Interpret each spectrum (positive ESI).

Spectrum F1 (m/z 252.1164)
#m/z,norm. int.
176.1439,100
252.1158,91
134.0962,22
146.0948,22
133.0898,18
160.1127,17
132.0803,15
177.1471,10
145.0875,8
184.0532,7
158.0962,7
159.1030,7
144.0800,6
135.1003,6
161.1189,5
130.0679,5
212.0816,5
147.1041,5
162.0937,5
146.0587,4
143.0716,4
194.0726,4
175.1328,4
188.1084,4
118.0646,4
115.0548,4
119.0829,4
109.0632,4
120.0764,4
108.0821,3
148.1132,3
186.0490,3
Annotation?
Ranked ion formulas (unconfirmed): C12H18N3OS+ (score 0.43, explains 88%). Retention time: 14.2 min.

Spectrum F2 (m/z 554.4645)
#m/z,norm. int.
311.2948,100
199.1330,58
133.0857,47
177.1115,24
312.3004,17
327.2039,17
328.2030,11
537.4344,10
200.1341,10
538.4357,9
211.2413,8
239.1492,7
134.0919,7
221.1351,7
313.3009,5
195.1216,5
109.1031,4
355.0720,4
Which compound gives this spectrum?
C29H64NO8+; most likely C29H60O8 as [M+NH4]+. No structure assigned. Class: Organooxygen compounds. A better scan would help confirm this. Retention time: 10.1 min.
Structure candidates for C29H60O8 [M+NH4]+, most likely first: CCCCCCCCCCCCCCCOCCOCCOCCOCCOCCOCCOCCO (0.49); none of these (0.51)
Annotated peaks: 195.1216: C8H19O5+; 199.1330: C11H19O3+; 211.2413: C15H31+; 239.1492: C10H23O6+; 327.2039: C14H31O8+; 537.4344: C29H61O8+ loss of NH3; 538.4357: C28H60NO8+ loss of CH4

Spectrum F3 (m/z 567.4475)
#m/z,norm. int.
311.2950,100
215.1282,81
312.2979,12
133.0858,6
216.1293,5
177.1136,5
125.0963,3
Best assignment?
C30H63O9+; most likely C30H62O9 as [M+H]+. No structure assigned. A better scan would help confirm this. Retention time: 9.6 min.
Structure candidates for C30H62O9 [M+H]+, most likely first: CCCCCCCCCCCCCCOCCOCCOCCOCCOCCOCCOCCOCCO (0.35); none of these (0.65)
Annotated peaks: 133.0858: C6H13O3+; 177.1136: C8H17O4+; 215.1282: C11H19O4+; 311.2950: C20H39O2+

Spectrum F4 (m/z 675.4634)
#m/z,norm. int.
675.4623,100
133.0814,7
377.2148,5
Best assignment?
The ion is C34H68NaO11+. Another ion of the same compound would help confirm this. Retention time: 10.0 min.

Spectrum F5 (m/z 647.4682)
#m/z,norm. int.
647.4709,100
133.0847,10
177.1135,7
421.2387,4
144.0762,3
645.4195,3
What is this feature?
Best ion formula, uncertain: C33H68NaO10+. A better scan would help confirm this. Retention time: 10.0 min.
Structure candidates for C33H68O10 [M+Na]+, most likely first: CCCCCCCCCCCCCCCOCCOCCOCCOCCOCCOCCOCCOCCOCCO (0.15); CCCCCCCCCCCCOCC(C)OCC(C)OCC(C)OCCOCCOCCOCCOCCOCCO (0.06); CCCCCCCCCCCCCOCCOCCOCCOCCOCCOCCOCCOCCOCCOCC (0.05); none of these (0.74)
Annotated peaks: 133.0847: C6H13O3+; 177.1135: C8H17O4+; 421.2387: C18H38NaO9+; 647.4709: C33H68NaO10+ precursor

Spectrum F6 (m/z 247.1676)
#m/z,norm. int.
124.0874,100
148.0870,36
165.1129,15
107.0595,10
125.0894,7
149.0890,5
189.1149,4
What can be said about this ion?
Best ion formula, uncertain: C12H19N6+. Retention time: 14.3 min.
Annotated peaks: 107.0595: C6H7N2+; 124.0874: C6H10N3+; 148.0870: C8H10N3+ loss of C4H9N3; 165.1129: C8H13N4+ loss of C4H6N2; 189.1149: C10H13N4+ loss of C2H6N2

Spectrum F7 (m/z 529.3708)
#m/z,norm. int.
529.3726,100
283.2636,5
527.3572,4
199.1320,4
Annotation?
Tentatively [3-hexanoyloxy-2,2-bis(hexanoyloxymethyl)propyl] hexanoate, CCCCCC(=O)OCC(COC(=O)CCCCC)(COC(=O)CCCCC)COC(=O)CCCCC (C29H52O8, [M+H]+). Retention time: 9.6 min.
Structure candidates for C29H52O8 [M+H]+, most likely first: [3-hexanoyloxy-2,2-bis(hexanoyloxymethyl)propyl] hexanoate, CCCCCC(=O)OCC(COC(=O)CCCCC)(COC(=O)CCCCC)COC(=O)CCCCC (0.52); none of these (0.48)
Annotated peaks: 199.1320: C11H19O3+; 283.2636: C18H35O2+; 529.3726: C29H53O8+ precursor

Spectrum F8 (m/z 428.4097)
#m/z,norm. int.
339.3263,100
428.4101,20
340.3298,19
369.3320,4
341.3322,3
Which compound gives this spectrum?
C26H54NO3+; most likely C26H54NO3 as [M]+. No structure assigned. Retention time: 10.0 min.
Structure candidates for C26H54NO3 [M]+, most likely first: CCCCCCCCCCCCCCCCCCCC(=O)OCC[N+](C)(C)CCO (in silico) (0.17); none of these (0.83)
Annotated peaks: 339.3263: C22H43O2+ loss of C4H11NO; 369.3320: C23H45O3+ loss of C3H9N; 428.4101: C26H54NO3+ precursor

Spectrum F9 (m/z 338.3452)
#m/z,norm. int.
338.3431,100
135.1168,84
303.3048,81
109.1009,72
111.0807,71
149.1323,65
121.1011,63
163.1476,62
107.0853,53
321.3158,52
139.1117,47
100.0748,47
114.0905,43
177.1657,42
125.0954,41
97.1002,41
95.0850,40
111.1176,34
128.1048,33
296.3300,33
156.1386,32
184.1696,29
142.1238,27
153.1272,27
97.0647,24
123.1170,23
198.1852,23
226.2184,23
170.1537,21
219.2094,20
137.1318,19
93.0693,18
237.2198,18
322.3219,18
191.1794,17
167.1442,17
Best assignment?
Tentatively the lipid FA 22:1 amide (C22H43NO, [M+H]+). Retention time: 11.3 min.
Annotated peaks: 93.0693: C7H9+; 95.0850: C7H11+; 97.0647: C6H9O+; 97.1002: C7H13+; 100.0748: C5H10NO+; 107.0853: C8H11+; 109.1009: C8H13+; 111.0807: C7H11O+; 111.1176: C8H15+; 114.0905: C6H12NO+; 121.1011: C9H13+; 123.1170: C9H15+; 125.0954: C8H13O+; 135.1168: C10H15+; 137.1318: C10H17+; 139.1117: C9H15O+; 142.1238: C8H16NO+; 149.1323: C11H17+; 153.1272: C10H17O+; 156.1386: C9H18NO+; 163.1476: C12H19+; 167.1442: C11H19O+; 170.1537: C10H20NO+; 177.1657: C13H21+; 184.1696: C11H22NO+; 198.1852: C12H24NO+; 226.2184: C14H28NO+; 237.2198: C16H29O+; 296.3300: C20H42N+ loss of C2H2O; 303.3048: C22H39+ loss of H2O + NH3; 321.3158: C22H41O+ loss of NH3; 338.3431: C22H44NO+ precursor

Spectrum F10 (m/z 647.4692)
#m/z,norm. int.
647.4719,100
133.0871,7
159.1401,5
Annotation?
Best ion formula, uncertain: C33H68NaO10+. Class: Organooxygen compounds. Another ion of the same compound would help confirm this. Retention time: 9.7 min.
Annotated peaks: 133.0871: C6H13O3+; 647.4719: C33H68NaO10+ precursor

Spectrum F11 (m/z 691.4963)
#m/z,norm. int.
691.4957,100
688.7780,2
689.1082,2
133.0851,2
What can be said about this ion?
Best ion formula, uncertain: C35H72NaO11+. Another ion of the same compound would help confirm this. Retention time: 10.0 min.

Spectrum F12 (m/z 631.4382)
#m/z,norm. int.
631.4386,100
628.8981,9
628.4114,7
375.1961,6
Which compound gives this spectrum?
The ion is C32H64NaO10+. Another ion of the same compound would help confirm this. Retention time: 10.1 min.

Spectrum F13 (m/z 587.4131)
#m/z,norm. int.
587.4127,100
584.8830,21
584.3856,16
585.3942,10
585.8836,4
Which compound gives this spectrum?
The ion is C30H60NaO9+. Another ion of the same compound would help confirm this. Retention time: 10.1 min.

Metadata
Species named by the depositors: Homo sapiens
Instrument: maXis
Sample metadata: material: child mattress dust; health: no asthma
Project: Mattress Dust
Repository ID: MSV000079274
